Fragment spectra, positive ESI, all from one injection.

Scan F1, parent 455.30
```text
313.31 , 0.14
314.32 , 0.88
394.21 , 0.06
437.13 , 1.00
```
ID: Ion formula probably C21H45NO7P+. What was isolated is the M+1 isotope of that ion. Observed at 2399 s. CE 35.

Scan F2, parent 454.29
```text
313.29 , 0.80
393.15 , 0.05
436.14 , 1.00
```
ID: Ion formula probably C21H45NO7P+. This scan alone may not settle the call. Observed at 2400 s. CE 35.

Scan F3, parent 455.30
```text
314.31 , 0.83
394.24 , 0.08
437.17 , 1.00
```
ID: Ion formula probably C21H45NO7P+. What was isolated is the M+1 isotope of that ion. Observed at 2401 s. CE 35.

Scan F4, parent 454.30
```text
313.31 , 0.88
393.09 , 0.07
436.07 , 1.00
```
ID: Ion formula probably C21H45NO7P+. This scan alone may not settle the call. Observed at 2402 s. CE 35.

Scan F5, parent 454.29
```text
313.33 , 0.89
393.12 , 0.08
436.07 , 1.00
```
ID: Ion formula probably C21H45NO7P+. This scan alone may not settle the call. Observed at 2404 s. CE 35.

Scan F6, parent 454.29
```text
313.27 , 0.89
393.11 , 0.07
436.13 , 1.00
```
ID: Ion formula probably C21H45NO7P+. Observed at 2405 s. CE 35.

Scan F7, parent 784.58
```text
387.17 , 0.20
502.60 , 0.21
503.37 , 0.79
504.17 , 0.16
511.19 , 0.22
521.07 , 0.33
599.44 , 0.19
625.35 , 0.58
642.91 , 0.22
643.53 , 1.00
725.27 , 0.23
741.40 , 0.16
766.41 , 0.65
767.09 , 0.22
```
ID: Ion formula probably C44H83NO8P+. Observed at 2412 s. CE 35.

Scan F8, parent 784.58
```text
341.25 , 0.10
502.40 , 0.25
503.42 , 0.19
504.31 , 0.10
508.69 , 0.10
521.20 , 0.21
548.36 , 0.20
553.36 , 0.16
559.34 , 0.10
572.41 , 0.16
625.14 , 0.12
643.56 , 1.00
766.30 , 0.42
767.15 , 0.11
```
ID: Ion formula probably C44H83NO8P+. Confidence 0.58. Observed at 2426 s. CE 35.

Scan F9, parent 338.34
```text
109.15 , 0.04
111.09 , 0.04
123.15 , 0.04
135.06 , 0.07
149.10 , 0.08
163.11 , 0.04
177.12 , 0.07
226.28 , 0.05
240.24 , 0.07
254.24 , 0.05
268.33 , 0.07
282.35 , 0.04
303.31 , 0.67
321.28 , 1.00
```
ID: The ion is C22H44NO+. This scan alone may not settle the call. Observed at 2426 s. CE 35.

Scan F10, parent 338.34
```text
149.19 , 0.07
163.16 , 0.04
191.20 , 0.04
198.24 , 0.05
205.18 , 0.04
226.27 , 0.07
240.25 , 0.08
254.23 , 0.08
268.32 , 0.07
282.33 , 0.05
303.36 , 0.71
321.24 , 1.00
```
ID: The ion is C22H44NO+. This scan alone may not settle the call. Observed at 2430 s. CE 35.

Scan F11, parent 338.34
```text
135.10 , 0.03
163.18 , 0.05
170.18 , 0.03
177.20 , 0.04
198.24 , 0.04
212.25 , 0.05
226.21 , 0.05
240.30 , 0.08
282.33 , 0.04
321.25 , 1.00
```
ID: The ion is C22H44NO+. This scan alone may not settle the call. Observed at 2432 s. CE 35.

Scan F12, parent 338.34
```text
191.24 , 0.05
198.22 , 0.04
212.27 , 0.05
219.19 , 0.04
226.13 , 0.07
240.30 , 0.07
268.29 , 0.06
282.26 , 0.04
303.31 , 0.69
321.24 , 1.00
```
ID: The ion is C22H44NO+. This scan alone may not settle the call. Observed at 2435 s. CE 35.

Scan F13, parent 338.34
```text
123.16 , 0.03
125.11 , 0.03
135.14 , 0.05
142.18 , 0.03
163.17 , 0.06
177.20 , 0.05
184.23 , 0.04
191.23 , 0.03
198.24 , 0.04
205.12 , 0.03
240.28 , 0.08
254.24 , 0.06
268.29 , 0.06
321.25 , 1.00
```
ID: The ion is C22H44NO+. This scan alone may not settle the call. Observed at 2437 s. CE 35.

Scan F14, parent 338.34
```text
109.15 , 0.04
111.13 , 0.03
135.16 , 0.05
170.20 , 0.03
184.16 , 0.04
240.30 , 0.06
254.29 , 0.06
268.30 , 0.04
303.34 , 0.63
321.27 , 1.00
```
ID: The ion is C22H44NO+. This scan alone may not settle the call. Observed at 2439 s. CE 35.

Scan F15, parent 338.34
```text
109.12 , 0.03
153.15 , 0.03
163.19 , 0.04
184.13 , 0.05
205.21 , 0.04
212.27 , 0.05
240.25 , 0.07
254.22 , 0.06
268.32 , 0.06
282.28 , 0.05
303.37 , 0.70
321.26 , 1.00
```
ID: The ion is C22H44NO+. This scan alone may not settle the call. Observed at 2440 s. CE 35.

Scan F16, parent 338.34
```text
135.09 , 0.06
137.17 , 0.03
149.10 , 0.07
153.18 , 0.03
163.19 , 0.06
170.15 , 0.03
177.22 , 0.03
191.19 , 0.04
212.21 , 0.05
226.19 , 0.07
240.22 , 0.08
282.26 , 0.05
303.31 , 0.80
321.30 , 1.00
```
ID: The ion is C22H44NO+. This scan alone may not settle the call. Observed at 2442 s. CE 35.

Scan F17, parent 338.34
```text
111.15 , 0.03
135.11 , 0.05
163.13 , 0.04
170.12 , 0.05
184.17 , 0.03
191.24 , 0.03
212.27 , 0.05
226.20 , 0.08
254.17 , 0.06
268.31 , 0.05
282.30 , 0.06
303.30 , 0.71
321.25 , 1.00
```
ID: The ion is C22H44NO+. This scan alone may not settle the call. Observed at 2444 s. CE 35.

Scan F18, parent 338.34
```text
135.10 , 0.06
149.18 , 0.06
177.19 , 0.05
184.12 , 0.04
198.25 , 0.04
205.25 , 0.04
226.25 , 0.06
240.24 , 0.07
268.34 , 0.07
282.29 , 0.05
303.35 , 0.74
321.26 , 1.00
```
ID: The ion is C22H44NO+. This scan alone may not settle the call. Observed at 2445 s. CE 35.

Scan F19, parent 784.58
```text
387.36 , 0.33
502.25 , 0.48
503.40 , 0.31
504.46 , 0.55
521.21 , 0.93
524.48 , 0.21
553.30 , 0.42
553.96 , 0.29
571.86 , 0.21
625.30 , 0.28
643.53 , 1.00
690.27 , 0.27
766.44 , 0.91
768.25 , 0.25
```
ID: Tentatively the lipid PC 36:3 (C44H82NO8P, [M+H]+). The spectrum may be mixed. Observed at 2446 s. CE 35.

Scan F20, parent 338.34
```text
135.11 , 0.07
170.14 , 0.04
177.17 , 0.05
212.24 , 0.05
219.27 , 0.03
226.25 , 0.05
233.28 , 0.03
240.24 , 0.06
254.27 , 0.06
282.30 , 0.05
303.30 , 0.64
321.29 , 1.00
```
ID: The ion is C22H44NO+. This scan alone may not settle the call. Observed at 2447 s. CE 35.

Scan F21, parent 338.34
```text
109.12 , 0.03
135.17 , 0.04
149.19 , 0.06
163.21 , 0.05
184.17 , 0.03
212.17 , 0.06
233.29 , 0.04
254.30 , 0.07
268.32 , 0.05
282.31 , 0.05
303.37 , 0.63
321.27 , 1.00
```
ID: The ion is C22H44NO+. This scan alone may not settle the call. Observed at 2449 s. CE 35.

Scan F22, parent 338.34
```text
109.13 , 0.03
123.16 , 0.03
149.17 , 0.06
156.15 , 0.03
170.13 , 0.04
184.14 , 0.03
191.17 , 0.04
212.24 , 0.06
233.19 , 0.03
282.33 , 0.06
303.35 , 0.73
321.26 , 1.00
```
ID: The ion is C22H44NO+. This scan alone may not settle the call. Observed at 2450 s. CE 35.

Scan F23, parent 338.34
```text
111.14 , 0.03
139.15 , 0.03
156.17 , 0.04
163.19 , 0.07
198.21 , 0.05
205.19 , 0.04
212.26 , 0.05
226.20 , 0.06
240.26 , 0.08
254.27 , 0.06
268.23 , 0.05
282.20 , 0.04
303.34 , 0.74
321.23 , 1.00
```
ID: The ion is C22H44NO+. This scan alone may not settle the call. Observed at 2452 s. CE 35.

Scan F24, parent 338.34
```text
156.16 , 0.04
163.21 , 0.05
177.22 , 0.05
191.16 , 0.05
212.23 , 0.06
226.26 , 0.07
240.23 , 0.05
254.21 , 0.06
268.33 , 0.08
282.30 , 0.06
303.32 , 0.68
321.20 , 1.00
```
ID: Ion formula probably C22H44NO+. This scan alone may not settle the call. Observed at 2454 s. CE 35.

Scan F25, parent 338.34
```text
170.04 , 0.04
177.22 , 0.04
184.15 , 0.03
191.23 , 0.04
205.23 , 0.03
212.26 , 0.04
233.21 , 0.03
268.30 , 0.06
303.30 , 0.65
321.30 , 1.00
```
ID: Ion formula probably C22H44NO+. This scan alone may not settle the call. Observed at 2455 s. CE 35.

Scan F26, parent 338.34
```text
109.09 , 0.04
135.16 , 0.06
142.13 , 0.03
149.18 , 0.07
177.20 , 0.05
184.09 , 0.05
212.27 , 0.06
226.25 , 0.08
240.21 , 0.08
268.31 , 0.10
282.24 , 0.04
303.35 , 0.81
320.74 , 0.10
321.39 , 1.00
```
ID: Ion formula probably C22H44NO+. This scan alone may not settle the call. Observed at 2457 s. CE 35.

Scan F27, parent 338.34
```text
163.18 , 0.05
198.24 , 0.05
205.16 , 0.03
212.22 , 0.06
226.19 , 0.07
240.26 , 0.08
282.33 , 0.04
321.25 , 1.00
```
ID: Ion formula probably C22H44NO+. This scan alone may not settle the call. Observed at 2459 s. CE 35.

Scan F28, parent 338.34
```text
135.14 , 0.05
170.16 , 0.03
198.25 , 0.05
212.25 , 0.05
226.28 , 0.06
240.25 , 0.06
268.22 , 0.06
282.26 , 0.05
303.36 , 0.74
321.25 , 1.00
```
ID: Ion formula probably C22H44NO+. This scan alone may not settle the call. Observed at 2461 s. CE 35.

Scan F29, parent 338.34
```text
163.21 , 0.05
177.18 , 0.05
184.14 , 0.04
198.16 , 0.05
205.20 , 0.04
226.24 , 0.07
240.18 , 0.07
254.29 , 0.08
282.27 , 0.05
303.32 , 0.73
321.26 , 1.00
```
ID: Ion formula probably C22H44NO+. This scan alone may not settle the call. Observed at 2462 s. CE 35.

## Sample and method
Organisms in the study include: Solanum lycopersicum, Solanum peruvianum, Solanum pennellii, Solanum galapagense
MS platform: LTQ-FT (Thermo Fisher Scientific)
Sample: cultivar: Micro-Tom; organism: Solanum lycopersicum; tissue: fruit
Data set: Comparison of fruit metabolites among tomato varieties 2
